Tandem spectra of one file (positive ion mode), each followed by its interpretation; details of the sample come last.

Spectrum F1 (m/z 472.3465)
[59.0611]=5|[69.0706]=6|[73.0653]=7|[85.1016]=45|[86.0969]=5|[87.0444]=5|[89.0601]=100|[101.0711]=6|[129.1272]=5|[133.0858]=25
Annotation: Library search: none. No formula scored well. By mass alone: 101.0711 C4H9N2O+, 89.0601 C4H9O2+, 87.0444 C4H7O2+, 86.0969 C5H12N+, 85.1016 C6H13+, 73.0653 C4H9O+, 69.0706 C5H9+, 59.0611 C2H7N2+. Possible markers: 89.0601 (polyethylene glycol unit). Observed at 13.7 min.

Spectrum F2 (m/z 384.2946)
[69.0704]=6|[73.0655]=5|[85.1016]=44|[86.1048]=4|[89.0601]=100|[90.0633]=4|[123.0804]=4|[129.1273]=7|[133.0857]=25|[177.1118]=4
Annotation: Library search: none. No formula scored well. By mass alone: 89.0601 C4H9O2+, 85.1016 C6H13+, 73.0655 C4H9O+, 69.0704 C5H9+. Possible markers: 89.0601 (polyethylene glycol unit). Observed at 13.7 min.

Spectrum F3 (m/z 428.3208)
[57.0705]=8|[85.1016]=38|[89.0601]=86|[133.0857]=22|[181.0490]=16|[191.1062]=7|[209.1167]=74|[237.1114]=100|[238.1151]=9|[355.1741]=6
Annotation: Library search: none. No formula scored well. By mass alone: 89.0601 C4H9O2+, 85.1016 C6H13+, 57.0705 C4H9+. Possible markers: 89.0601 (polyethylene glycol unit). Observed at 13.7 min.

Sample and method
Species: Nostoc punctiforme
Acquired on: Q Exactive
Preparation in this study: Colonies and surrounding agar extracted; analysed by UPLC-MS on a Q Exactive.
Extract: colony and surrounding agar
Strain: ATCC 29133 (PCC 73102)
Medium: BG110 agar (no nitrogen)
Genotype: wild type
Study: Nostoc punctiforme ATCC 29133
MassIVE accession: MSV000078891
